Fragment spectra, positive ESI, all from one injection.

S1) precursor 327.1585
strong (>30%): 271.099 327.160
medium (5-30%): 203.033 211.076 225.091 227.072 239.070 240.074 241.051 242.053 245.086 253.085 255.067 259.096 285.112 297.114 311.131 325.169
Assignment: Composition C20H23O4+; not identified further. Elutes at 726 s.

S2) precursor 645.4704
strong (>30%): 645.470 [C37H66NaO7+ (precursor)]
medium (5-30%): 333.204 [C18H30NaO4+] 389.228
weak (<5%): 313.275 [C19H37O3+] 315.276 331.181 334.206 335.218 [C18H32NaO4+] 335.260 387.224 390.233 517.387 518.392 533.390 548.389 642.833 643.451
Assignment: Tentative composition C37H66NaO7+. Elutes at 713 s.

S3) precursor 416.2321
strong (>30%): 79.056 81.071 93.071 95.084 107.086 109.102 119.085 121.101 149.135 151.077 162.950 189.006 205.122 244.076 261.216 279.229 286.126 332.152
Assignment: Small ions: 121.101 C9H13+, 119.085 C9H11+, 109.102 C8H13+. No confident formula. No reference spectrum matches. Elutes at 714 s.

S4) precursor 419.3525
strong (>30%): 153.055 [C8H9O3+] 419.352 [C27H47O3+ (precursor)]
medium (5-30%): 125.059 [C7H9O2+] 154.058
weak (<5%): 141.054 [C7H9O3+]
Assignment: Ion C27H47O3+, likely [M+H]+ of C27H46O3; structure open. Elutes at 731 s.
Structure candidates for C27H46O3 [M+H]+, most likely first: CCCCCCCCCCCCCCCCCCCCC1=CC(=O)C=C(OC)C1=O (in silico): 8%; COc1c(O)cc(O)cc1CCC(C)CCCC(C)CCCC(C)CCC=C(C)C: 4%; something else: 88%

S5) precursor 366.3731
strong (>30%): 366.373 [C24H48NO+ (precursor)]
medium (5-30%): 83.085 [C6H11+] 349.349
weak (<5%): 81.069 [C6H9+] 85.100 95.085 [C7H11+] 97.101 [C7H13+] 100.076 [C5H10NO+] 109.101 [C8H13+] 111.116 114.091 [C6H12NO+] 121.101 [C9H13+] 128.109 135.117 [C10H15+] 163.146 170.155 331.337 [C24H43+] 350.351
Assignment: Composition C24H48NO+; not identified further. Elutes at 727 s.

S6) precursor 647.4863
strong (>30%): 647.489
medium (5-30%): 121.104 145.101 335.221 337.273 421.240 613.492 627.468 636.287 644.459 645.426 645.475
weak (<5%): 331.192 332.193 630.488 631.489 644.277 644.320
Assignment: Tentative composition C37H68NaO7+. A better scan would help confirm this. Elutes at 720 s.

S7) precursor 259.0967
strong (>30%): 229.049 [C13H9O4+] 259.097 [C15H15O4+ (precursor)]
medium (5-30%): 161.061 189.055 [C11H9O3+] 201.053 205.050 [C11H9O4+] 217.049 [C12H9O4+] 227.070 [C14H11O3+] 243.062 244.070
weak (<5%): 171.082 199.074 203.032 213.054 [C13H9O3+] 217.089 228.072 230.051 241.086 [C15H13O3+]
Assignment: Composition C15H15O4+; not identified further. A better scan would help confirm this. Elutes at 711 s.

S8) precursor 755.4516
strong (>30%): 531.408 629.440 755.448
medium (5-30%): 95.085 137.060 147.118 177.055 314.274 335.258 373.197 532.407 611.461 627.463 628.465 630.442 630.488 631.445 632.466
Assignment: No confident formula. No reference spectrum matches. Elutes at 722 s.

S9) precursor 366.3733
strong (>30%): 366.374 [C24H48NO+ (precursor)]
medium (5-30%): 83.086 [C6H11+] 97.101 [C7H13+] 331.337 [C24H43+] 349.346 [C24H45O+]
weak (<5%): 95.085 [C7H11+] 107.085 [C8H11+] 114.093 121.101 [C9H13+] 128.103 135.116 [C10H15+] 149.134 153.127 [C10H17O+] 198.191 212.201 [C13H26NO+] 226.220 296.291 350.350
Assignment: A weak lead: FA 24:1 amide, C24H47NO, [M+H]+. Elutes at 726 s.

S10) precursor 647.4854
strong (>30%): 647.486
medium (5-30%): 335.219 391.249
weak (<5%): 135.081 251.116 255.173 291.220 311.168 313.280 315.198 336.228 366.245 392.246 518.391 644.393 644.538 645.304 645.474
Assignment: Tentative composition C37H68NaO7+. A better scan would help confirm this. Elutes at 729 s.

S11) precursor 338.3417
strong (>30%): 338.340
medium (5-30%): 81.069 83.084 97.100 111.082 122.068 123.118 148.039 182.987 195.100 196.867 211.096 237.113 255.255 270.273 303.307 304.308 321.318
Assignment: Tentative composition C22H44NO+. Elutes at 730 s.

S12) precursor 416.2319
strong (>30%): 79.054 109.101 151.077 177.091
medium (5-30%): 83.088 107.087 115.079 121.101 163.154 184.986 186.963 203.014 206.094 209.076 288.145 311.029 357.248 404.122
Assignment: Small ions: 121.101 C9H13+, 109.101 C8H13+, 79.054 C6H7+. No confident formula. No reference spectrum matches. Elutes at 716 s.

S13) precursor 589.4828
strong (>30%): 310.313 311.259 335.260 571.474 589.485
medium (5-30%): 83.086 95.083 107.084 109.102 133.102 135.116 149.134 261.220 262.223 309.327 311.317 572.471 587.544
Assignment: Tentative composition C37H65O5+. Elutes at 733 s.

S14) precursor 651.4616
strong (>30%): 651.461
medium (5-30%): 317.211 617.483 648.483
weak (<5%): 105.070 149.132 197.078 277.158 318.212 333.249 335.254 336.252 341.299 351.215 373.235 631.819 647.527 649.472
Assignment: Small ions: 149.132 C11H17+, 105.070 C8H9+. No confident formula. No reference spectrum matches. Elutes at 724 s.

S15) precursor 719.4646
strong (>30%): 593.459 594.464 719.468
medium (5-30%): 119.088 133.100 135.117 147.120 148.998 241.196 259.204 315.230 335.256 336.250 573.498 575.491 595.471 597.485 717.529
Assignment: Ion C41H68O8P+, likely [M+H]+ of C41H67O8P; structure open. Elutes at 730 s.

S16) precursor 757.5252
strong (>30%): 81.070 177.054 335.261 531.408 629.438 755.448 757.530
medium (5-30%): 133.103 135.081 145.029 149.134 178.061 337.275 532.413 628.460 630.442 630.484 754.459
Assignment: Small ions: 135.081 C9H11O+, 81.070 C6H9+. No confident formula. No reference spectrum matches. Elutes at 713 s.

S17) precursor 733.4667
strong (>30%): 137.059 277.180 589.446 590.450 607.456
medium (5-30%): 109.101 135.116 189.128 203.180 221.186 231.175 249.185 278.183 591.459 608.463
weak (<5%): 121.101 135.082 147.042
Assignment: Small ions: 135.116 C10H15+, 109.101 C8H13+. No confident formula. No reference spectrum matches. Elutes at 721 s.

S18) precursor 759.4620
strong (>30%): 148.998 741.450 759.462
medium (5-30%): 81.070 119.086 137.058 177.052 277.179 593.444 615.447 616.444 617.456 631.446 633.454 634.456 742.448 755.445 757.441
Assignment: Neutral losses: H2O to 741.450. Small ions: 81.070 C6H9+. No confident formula. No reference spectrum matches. Elutes at 731 s.

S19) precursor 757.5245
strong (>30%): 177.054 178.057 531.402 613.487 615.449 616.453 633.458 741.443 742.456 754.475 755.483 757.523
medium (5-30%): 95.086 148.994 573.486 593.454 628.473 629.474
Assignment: Small ions: 95.086 C7H11+. No confident formula. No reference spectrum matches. Elutes at 730 s.

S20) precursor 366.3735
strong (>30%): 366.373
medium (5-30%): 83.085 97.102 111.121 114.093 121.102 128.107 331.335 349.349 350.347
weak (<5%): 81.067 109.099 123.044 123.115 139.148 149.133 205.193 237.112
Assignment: Composition C24H48NO+; not identified further. Elutes at 728 s.

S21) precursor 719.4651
strong (>30%): 148.997 593.458 [C39H61O4+] 594.457
medium (5-30%): 81.070 [C6H9+] 95.084 123.116 [C9H15+] 135.120 161.133 [C12H17+] 215.182 241.195 [C18H25+] 259.203 335.248 575.502 595.469 596.478 [C39H64O4+•] 597.496 717.536 719.474
Assignment: Tentative composition C41H68O8P+. Elutes at 732 s.
Structure candidates for C41H67O8P [M+H]+, most likely first: CCC=CCC=CCC=CCC=CCCCCC(=O)OC(COC(=O)CCCCCCCC=CCC=CCC=CCC)COP(=O)(O)OCC: 15%; CCC=CCC=CCC=CCC=CCCCCCCC(=O)OC(COC(=O)CCCCCC=CCC=CCC=CCC)COP(=O)(O)OCC: 7%; CCC=CCC=CCC=CCC=CCC=CCC=CCCC(=O)OC(COC(=O)CCCCCCCC=CCCCCC)COP(=O)(O)OC: 4%; something else: 74%

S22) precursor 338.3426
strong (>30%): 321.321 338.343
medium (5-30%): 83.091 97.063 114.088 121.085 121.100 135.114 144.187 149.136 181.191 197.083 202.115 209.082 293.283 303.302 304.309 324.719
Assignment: Tentative composition C22H44NO+. A better scan would help confirm this. Elutes at 726 s.

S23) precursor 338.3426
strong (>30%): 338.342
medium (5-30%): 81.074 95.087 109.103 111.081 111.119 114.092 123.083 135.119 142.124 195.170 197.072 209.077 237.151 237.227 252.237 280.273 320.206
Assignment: Composition C22H44NO+; not identified further. A better scan would help confirm this. Elutes at 731 s.

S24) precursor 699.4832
strong (>30%): 699.480 [C40H68NaO8+ (precursor)]
medium (5-30%): 363.215 364.213 419.240 [C22H36NaO6+] 573.486 574.493 575.503 [C37H67O4+] 576.503
weak (<5%): 81.071 [C6H9+] 93.071 [C7H9+] 121.103 135.116 [C10H15+] 313.269 323.142 401.192 [C21H30NaO6+] 420.243 696.476 697.515
Assignment: Tentative composition C40H68NaO8+. A better scan would help confirm this. Elutes at 724 s.

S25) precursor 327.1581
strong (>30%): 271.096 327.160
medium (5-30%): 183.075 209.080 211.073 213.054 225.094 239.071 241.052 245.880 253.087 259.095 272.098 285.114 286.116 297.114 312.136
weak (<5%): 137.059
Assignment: Composition C20H23O4+; not identified further. A better scan would help confirm this. Elutes at 727 s.

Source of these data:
Sample origin: Citrus sinensis
Mass spectrometer: maXis 4G
Preparation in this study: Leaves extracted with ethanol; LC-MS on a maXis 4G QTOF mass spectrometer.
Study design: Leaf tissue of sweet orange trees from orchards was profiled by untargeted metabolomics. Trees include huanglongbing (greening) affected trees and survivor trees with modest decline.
Material: leaf
Extract: ethanol
Method: maXis 4G LC-MS
Study: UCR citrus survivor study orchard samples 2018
